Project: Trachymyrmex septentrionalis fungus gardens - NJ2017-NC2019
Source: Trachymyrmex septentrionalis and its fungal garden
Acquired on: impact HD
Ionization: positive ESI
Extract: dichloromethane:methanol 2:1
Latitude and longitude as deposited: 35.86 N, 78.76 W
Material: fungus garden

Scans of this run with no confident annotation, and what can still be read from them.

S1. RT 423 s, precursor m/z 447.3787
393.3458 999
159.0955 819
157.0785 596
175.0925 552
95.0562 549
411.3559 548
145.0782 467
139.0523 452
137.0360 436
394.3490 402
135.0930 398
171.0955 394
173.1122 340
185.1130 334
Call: Precursor loses 2 H2O to 411.3559, 3 H2O to 393.3458. No confident formula. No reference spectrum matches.

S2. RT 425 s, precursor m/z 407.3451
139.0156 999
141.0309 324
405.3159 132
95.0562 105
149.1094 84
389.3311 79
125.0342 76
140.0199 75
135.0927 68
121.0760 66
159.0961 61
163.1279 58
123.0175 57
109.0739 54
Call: Fragments with one fitting formula: 125.0342 C5H5N2O2+, 121.0760 C7H9N2+. No confident formula. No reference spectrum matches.

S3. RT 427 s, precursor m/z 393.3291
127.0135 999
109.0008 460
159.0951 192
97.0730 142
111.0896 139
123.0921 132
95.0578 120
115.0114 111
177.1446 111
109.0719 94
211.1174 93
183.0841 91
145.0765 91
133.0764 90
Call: Fragments with one fitting formula: 145.0765 C9H9N2+, 133.0764 C8H9N2+, 123.0921 C7H11N2+. No confident formula. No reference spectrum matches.

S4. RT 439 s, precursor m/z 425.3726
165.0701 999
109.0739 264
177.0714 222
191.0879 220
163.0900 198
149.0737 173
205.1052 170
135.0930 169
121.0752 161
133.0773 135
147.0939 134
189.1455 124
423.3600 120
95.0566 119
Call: Fragments with one fitting formula: 165.0701 C13H9+. No confident formula. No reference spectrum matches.

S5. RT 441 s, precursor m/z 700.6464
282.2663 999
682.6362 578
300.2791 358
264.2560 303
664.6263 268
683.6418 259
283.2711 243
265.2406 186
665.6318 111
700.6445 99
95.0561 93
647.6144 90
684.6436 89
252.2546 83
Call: Tentative composition C42H86NO6+. A better scan would help confirm this.

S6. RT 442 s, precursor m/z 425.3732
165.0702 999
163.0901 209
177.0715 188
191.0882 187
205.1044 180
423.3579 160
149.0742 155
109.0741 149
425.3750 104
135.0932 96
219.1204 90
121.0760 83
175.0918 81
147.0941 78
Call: Fragments with one fitting formula: 165.0702 C13H9+, 121.0760 C7H9N2+. No confident formula. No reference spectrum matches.

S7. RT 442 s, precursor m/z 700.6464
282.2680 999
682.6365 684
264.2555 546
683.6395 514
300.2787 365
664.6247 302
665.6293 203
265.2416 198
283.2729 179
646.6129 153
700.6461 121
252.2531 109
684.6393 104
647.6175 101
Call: Tentative composition C42H86NO6+. A better scan would help confirm this.

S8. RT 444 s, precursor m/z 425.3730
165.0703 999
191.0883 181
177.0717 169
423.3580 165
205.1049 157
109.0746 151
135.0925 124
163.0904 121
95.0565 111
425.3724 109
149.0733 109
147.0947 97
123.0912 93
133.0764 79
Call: Fragments with one fitting formula: 165.0703 C13H9+, 133.0764 C8H9N2+, 123.0912 C7H11N2+. No confident formula. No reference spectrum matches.

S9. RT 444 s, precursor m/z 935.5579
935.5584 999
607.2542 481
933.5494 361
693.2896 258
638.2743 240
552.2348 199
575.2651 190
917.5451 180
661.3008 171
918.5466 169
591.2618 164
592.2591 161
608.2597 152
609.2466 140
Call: Precursor loses H2O to 917.5451. No confident formula. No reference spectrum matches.

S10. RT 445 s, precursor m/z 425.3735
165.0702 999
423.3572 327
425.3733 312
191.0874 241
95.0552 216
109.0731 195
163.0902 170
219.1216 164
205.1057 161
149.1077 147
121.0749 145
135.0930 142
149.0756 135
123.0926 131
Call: Fragments with one fitting formula: 165.0702 C13H9+, 149.1077 C9H13N2+. No confident formula. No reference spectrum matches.

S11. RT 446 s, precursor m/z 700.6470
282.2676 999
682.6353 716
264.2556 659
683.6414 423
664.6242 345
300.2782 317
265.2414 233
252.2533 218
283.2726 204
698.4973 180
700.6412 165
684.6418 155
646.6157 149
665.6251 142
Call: Tentative composition C42H86NO6+. A better scan would help confirm this.

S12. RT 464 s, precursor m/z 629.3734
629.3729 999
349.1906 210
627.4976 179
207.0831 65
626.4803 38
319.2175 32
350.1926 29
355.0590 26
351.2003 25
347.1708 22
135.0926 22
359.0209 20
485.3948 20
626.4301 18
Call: Tentative composition C38H55NaO4P+. Another ion of the same compound would help confirm this.

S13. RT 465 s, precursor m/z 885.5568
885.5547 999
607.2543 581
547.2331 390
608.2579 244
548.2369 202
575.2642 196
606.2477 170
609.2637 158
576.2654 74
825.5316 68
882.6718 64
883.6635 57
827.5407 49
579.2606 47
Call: C55H73N4O6+; most likely C55H72N4O6 as [M+H]+. No structure assigned.
Possible structures for C55H72N4O6 [M+H]+ (probability): C=CC1=C(C)C2=NC1=CC1=NC(=C(CC)C1=CO)C=c1[nH]c3c(c1C)C(=O)C(C(=O)OC)C=3C1=NC(=C2)C(C)C1CCC(=O)OCC=C(C)CCCC(C)CCCC(C)CCCC(C)C, p=30%; C=CC1=C(C)C2=NC1=CC1=NC(=CC3=NC4=C(C5=NC(=C2)C(C)C5CCC(=O)OCC=C(C)CCCC(C)CCCC(C)CCCC(C)C)C(O)(C(=O)OC)C(=O)C4=C3C)C(CC)=C1C, p=7%; C=CC1=C2C=C3N=C(C=c4[nH]c5c(c4C)C(=O)C(C(=O)OC)C=5C4=NC(=CC(=N2)C1=CO)C(C)C4CCC(=O)OCC=C(C)CCCC(C)CCCC(C)CCCC(C)C)C(CC)=C3C, p=4%; something else, p=59%
Annotated peaks: 885.5547 = C55H73N4O6+ (precursor); 825.5316 = C53H69N4O4+ loss of C2H4O2; 607.2543 = C35H35N4O6+; 606.2477 = C35H34N4O6+•; 579.2606 = C34H35N4O5+; 575.2642 = C35H35N4O4+; 547.2331 = C33H31N4O4+

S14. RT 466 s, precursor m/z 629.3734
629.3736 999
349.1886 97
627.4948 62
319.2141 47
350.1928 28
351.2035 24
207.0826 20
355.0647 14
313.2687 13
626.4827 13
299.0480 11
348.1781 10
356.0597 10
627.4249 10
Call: Tentative composition C38H55NaO4P+. Another ion of the same compound would help confirm this.

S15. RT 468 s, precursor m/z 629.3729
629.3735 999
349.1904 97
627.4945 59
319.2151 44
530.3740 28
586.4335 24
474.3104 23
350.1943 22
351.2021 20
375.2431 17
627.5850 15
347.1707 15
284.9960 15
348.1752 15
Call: Tentative composition C38H55NaO4P+. Another ion of the same compound would help confirm this.

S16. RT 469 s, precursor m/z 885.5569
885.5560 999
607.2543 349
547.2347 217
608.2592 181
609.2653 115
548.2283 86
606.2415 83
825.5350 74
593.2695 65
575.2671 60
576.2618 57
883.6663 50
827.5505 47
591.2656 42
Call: C55H73N4O6+; most likely C55H72N4O6 as [M+H]+. No structure assigned.

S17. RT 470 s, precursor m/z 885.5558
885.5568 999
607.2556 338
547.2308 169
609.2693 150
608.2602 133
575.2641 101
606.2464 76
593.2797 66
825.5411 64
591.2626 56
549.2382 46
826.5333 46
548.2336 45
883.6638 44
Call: C55H73N4O6+; most likely C55H72N4O6 as [M+H]+. No structure assigned. A better scan would help confirm this.
Possible structures for C55H72N4O6 [M+H]+ (probability): C=CC1=C(C)C2=NC1=CC1=NC(=C(CC)C1=CO)C=c1[nH]c3c(c1C)C(=O)C(C(=O)OC)C=3C1=NC(=C2)C(C)C1CCC(=O)OCC=C(C)CCCC(C)CCCC(C)CCCC(C)C, p=30%; C=CC1=C(C)C2=NC1=CC1=NC(=CC3=NC4=C(C5=NC(=C2)C(C)C5CCC(=O)OCC=C(C)CCCC(C)CCCC(C)CCCC(C)C)C(O)(C(=O)OC)C(=O)C4=C3C)C(CC)=C1C, p=6%; C=CC1=C2C=C3N=C(C=c4[nH]c5c(c4C)C(=O)C(C(=O)OC)C=5C4=NC(=CC(=N2)C1=CO)C(C)C4CCC(=O)OCC=C(C)CCCC(C)CCCC(C)CCCC(C)C)C(CC)=C3C, p=3%; something else, p=61%
Annotated peaks: 885.5568 = C55H73N4O6+ (precursor); 609.2693 = C35H37N4O6+; 607.2556 = C35H35N4O6+; 606.2464 = C35H34N4O6+•; 591.2626 = C37H37NO6+•; 575.2641 = C35H35N4O4+

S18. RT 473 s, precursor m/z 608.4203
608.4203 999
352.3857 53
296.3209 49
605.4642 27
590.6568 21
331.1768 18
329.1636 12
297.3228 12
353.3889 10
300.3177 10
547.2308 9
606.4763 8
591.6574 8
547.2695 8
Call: Tentative composition C36H60NNaO3P+. Another ion of the same compound would help confirm this.

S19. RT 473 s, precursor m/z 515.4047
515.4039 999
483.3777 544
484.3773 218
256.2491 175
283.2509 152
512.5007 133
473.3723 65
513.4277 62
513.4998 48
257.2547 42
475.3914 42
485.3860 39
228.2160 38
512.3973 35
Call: Precursor loses CH4O to 483.3777. No confident formula. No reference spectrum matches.

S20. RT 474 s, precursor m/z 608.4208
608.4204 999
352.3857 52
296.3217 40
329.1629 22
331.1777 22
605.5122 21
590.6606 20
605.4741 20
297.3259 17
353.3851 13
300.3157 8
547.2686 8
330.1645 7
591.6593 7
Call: Tentative composition C36H60NNaO3P+. Another ion of the same compound would help confirm this.

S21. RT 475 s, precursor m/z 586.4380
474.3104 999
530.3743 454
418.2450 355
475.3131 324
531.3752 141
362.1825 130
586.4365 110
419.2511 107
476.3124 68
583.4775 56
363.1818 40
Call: Tentative composition C36H61NO3P+. A better scan would help confirm this.

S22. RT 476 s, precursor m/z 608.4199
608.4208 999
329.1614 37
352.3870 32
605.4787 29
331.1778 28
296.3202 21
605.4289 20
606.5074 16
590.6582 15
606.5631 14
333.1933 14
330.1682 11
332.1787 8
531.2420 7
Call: Tentative composition C36H60NNaO3P+. Another ion of the same compound would help confirm this.

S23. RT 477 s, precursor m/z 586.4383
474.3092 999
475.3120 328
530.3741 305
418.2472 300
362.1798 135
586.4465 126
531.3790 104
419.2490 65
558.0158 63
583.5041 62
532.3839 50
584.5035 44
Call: Tentative composition C36H61NO3P+. A better scan would help confirm this.

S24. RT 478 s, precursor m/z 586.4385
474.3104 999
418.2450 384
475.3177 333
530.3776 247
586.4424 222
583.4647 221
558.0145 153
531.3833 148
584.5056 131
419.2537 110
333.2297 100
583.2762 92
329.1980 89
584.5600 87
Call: Tentative composition C36H61NO3P+. A better scan would help confirm this.

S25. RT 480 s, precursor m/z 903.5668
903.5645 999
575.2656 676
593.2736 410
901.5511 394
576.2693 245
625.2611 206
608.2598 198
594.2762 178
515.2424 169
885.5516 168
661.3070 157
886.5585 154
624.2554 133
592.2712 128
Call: Tentative composition C55H75N4O7+. This spectrum alone may not be enough to confirm it.

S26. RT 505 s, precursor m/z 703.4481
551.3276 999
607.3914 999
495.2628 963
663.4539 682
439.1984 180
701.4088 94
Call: Tentative composition C42H65NaO5P+.
Annotated peaks: 663.4539 = C42H64O4P+ loss of HNaO; 607.3914 = C38H56O4P+ loss of C4H9NaO; 495.2628 = C28H41NaO4P+

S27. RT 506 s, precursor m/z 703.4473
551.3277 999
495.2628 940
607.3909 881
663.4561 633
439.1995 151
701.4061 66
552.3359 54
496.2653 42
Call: Tentative composition C42H65NaO5P+.
Annotated peaks: 607.3909 = C38H56O4P+ loss of C4H9NaO; 495.2628 = C28H41NaO4P+; 439.1995 = C24H33NaO4P+

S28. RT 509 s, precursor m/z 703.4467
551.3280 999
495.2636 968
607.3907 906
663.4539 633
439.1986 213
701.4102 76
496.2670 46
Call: Tentative composition C42H65NaO5P+.
Annotated peaks: 663.4539 = C42H64O4P+ loss of HNaO; 607.3907 = C38H56O4P+ loss of C4H9NaO; 551.3280 = C34H48O4P+; 495.2636 = C28H41NaO4P+

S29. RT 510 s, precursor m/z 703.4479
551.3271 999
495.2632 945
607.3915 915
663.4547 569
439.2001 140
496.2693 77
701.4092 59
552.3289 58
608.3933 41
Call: Tentative composition C42H65NaO5P+.
Annotated peaks: 663.4547 = C42H64O4P+ loss of HNaO; 607.3915 = C38H56O4P+ loss of C4H9NaO; 495.2632 = C28H41NaO4P+; 439.2001 = C24H33NaO4P+
